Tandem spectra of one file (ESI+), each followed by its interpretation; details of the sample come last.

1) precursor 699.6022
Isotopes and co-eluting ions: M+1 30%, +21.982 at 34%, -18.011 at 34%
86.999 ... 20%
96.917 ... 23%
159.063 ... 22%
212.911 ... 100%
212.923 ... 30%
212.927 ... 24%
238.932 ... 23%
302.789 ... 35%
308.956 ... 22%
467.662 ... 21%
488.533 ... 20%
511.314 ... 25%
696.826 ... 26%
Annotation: Likely inorganic or metal-containing ion. Confidence 0.65. RT 6.3 min. Energy setting: 30.

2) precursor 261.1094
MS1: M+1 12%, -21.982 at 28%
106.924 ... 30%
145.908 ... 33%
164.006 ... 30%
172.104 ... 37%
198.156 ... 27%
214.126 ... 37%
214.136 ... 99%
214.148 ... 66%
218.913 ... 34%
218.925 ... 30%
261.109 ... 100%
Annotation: Composition C10H22KO5+; not identified further. Another ion of the same compound would help confirm this. Much of the strong signal is not assigned to this ion. RT 6.3 min. Energy setting: 30.

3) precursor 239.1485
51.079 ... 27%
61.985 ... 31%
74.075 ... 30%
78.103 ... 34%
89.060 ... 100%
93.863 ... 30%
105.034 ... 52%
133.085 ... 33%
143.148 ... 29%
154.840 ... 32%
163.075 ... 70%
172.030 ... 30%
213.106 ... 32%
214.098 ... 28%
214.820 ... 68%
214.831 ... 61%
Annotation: Tentative composition C10H23O6+. This spectrum alone may not be enough to confirm it. Much of the strong signal is not assigned to this ion. The spectrum may be mixed. RT 6.4 min. Energy setting: 30.

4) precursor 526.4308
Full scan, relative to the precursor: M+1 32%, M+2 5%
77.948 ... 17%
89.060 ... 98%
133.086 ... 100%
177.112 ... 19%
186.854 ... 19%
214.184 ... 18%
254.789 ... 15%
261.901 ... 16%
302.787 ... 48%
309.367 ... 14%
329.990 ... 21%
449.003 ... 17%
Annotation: Tentative composition C27H60NO8+. This spectrum alone may not be enough to confirm it. Confidence 0.76. RT 6.4 min. Energy setting: 30.
Possible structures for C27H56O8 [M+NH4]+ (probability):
  CCCCCCCCCCCCCOCCOCCOCCOCCOCCOCCOCCO, p=0.13
  CC(C)CCCCCCCCCCOCCOCCOCCOCCOCCOCCOCCO, p=0.10
  not listed, p=0.77

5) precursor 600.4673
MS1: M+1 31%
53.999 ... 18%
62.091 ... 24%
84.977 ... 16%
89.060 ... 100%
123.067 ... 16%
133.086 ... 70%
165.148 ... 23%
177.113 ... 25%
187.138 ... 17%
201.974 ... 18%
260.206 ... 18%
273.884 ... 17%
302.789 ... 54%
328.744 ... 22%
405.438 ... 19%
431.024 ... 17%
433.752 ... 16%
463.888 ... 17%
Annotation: Polidocanol, CCCCCCCCCCCCOCCOCCOCCOCCOCCOCCOCCOCCOCCO or a close isomer (C30H62O10, [M+NH4]+). RT 6.4 min. Energy setting: 30.

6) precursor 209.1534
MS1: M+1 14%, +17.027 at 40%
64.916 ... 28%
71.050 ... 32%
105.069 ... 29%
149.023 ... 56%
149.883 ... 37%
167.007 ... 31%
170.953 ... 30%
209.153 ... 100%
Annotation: Tentative composition C13H21O2+. RT 6.4 min. Energy setting: 30.

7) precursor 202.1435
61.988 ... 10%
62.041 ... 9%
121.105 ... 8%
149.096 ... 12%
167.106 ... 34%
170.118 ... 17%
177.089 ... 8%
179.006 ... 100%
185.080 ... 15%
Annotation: C10H20NO3+; most likely C10H16O3 as [M+NH4]+. No structure assigned. The spectrum may be mixed. RT 6.4 min. Energy setting: 30.

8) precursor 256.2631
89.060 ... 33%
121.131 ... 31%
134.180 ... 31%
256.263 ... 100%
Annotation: Tentative composition C16H34NO+. Another ion of the same compound would help confirm this. The spectrum may be mixed. RT 6.5 min. Energy setting: 30.

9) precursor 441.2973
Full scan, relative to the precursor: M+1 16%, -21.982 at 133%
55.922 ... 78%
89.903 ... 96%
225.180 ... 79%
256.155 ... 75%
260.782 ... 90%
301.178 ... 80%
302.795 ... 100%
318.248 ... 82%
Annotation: Tentative composition C26H42NaO4+. Another ion of the same compound would help confirm this. Much of the strong signal is not assigned to this ion. RT 6.5 min. Energy setting: 30.

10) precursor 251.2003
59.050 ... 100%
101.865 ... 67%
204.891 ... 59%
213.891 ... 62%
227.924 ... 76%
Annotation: Tentative composition C16H27O2+. Much of the strong signal is not assigned to this ion. The spectrum may be mixed. RT 6.5 min. Energy setting: 30.

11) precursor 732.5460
89.060 ... 69% C4H9O2+
107.111 ... 26%
133.086 ... 29% C6H13O3+
212.751 ... 56%
302.788 ... 40%
384.325 ... 100%
407.772 ... 23%
441.875 ... 24%
522.921 ... 25%
Annotation: Tentative composition C36H78NO13+. Confidence 0.55. The spectrum may be mixed. RT 6.5 min. Energy setting: 30.
Possible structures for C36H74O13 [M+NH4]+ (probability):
  CCCCCCCCCCCCOCCOCCOCCOCCOCCOCCOCCOCCOCCOCCOCCOCCO, p=0.39
  not listed, p=0.61

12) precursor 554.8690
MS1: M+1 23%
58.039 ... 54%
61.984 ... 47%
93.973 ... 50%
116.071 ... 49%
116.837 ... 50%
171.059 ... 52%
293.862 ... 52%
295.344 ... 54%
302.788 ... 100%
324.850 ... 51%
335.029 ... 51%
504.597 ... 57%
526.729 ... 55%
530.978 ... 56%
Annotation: Likely inorganic or metal-containing ion. Confidence 0.65. RT 6.5 min. Energy setting: 30.

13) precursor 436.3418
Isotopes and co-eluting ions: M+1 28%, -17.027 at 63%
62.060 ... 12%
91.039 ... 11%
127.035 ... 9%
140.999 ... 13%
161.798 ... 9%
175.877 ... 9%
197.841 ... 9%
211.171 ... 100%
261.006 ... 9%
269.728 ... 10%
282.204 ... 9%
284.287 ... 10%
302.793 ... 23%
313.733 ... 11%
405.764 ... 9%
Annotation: Tentative composition C26H46NO4+. Another ion of the same compound would help confirm this. Much of the strong signal is not assigned to this ion. RT 6.6 min. Energy setting: 30.

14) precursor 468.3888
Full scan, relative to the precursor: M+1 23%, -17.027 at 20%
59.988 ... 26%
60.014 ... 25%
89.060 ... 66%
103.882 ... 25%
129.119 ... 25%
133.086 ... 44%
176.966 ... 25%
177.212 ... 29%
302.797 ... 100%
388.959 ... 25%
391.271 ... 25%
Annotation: Tentative composition C24H54NO7+. Much of the strong signal is not assigned to this ion. RT 6.6 min. Energy setting: 30.

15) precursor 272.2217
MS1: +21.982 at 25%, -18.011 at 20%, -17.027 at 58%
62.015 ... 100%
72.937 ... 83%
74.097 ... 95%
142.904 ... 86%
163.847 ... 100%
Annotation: Composition C15H30NO3+; not identified further. Much of the strong signal is not assigned to this ion. RT 6.6 min. Energy setting: 30.

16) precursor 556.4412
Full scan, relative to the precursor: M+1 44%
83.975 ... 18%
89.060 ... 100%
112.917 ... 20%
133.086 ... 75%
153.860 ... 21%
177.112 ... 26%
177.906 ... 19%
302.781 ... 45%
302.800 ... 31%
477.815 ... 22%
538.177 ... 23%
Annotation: C28H62NO9+; most likely C28H58O9 as [M+NH4]+. No structure assigned. RT 6.6 min. Energy setting: 30.

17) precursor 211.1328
56.968 ... 13%
73.102 ... 15% C5H13+ (C7H6O3 lost)
85.102 ... 16% C6H13+ (C6H6O3 lost)
93.884 ... 15%
105.034 ... 35% C7H5O+ (C5H14O2 lost)
123.080 ... 30% C8H11O+ (C4H8O2 lost)
128.019 ... 56%
146.029 ... 18%
147.050 ... 22%
149.060 ... 100% C9H9O2+ (C3H10O lost)
151.035 ... 34%
153.090 ... 22% C9H13O2+ (C3H6O lost)
202.001 ... 15%
211.133 ... 52% C12H19O3+ (precursor)
Annotation: Tentative composition C12H19O3+. A better scan would help confirm this. Confidence 0.72. The spectrum may be mixed. RT 6.6 min. Energy setting: 30.

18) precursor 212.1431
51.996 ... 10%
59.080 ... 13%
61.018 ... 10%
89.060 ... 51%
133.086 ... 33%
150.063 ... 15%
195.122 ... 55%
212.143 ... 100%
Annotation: No formula scored well. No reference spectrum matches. The spectrum may be mixed. RT 6.6 min. Energy setting: 30.

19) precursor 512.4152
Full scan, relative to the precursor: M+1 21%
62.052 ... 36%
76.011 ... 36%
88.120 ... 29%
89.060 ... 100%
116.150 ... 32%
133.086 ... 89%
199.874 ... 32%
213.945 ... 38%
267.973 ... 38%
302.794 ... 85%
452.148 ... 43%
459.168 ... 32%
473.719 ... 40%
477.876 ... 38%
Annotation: Tentative composition C26H58NO8+. Much of the strong signal is not assigned to this ion. RT 6.6 min. Energy setting: 30.

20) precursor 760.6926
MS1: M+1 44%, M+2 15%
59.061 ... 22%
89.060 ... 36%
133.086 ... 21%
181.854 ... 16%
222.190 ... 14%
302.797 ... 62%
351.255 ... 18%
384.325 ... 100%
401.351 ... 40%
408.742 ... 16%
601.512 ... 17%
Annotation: No formula scored well. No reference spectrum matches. RT 6.6 min. Energy setting: 30.

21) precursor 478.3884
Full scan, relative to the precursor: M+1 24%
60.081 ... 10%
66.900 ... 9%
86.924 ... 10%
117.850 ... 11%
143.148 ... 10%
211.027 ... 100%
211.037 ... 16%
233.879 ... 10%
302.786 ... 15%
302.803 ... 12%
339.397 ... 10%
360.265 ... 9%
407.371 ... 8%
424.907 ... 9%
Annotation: Tentative composition C29H52NO4+. RT 6.7 min. Energy setting: 30.

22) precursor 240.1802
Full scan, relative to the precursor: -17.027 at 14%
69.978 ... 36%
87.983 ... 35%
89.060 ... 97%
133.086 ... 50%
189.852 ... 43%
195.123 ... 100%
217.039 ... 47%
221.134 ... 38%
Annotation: Composition C10H26NO5+; not identified further. A better scan would help confirm this. RT 6.7 min. Energy setting: 30.

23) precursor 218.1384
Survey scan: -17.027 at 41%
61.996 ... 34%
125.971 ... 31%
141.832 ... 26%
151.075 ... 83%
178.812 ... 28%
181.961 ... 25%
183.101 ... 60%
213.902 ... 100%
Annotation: Tentative composition C10H20NO4+. RT 6.7 min. Energy setting: 30.

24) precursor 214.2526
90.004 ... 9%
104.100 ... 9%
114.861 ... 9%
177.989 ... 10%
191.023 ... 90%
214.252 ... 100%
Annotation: Tentative composition C14H32N+. The spectrum may be mixed. RT 6.7 min. Energy setting: 30.

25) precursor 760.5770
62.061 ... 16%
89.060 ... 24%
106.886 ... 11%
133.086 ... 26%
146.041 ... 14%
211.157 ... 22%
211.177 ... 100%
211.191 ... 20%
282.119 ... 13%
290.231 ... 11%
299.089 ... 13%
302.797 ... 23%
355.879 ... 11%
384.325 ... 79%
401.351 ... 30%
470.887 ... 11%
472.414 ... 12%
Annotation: No formula scored well. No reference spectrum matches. The spectrum may be mixed. RT 6.7 min. Energy setting: 30.

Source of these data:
MS platform: Thermo Q Exactive HF-X Orbitrap
Preparation in this study: Cells treated 24 h, MTBE/methanol lipid extraction with SPLASH LIPIDOMIX internal standard; reversed phase C30 LC, Q Exactive HF-X, polarity switching, MS 200-1400 m/z.
Method: data-dependent MS2, positive mode
Run type: pooled QC
This injection: material: Hep3B Cells; chromatography: Reversed phase; Thermo Accucore C30 (150 x 2.1mm,2.6um)
Dataset: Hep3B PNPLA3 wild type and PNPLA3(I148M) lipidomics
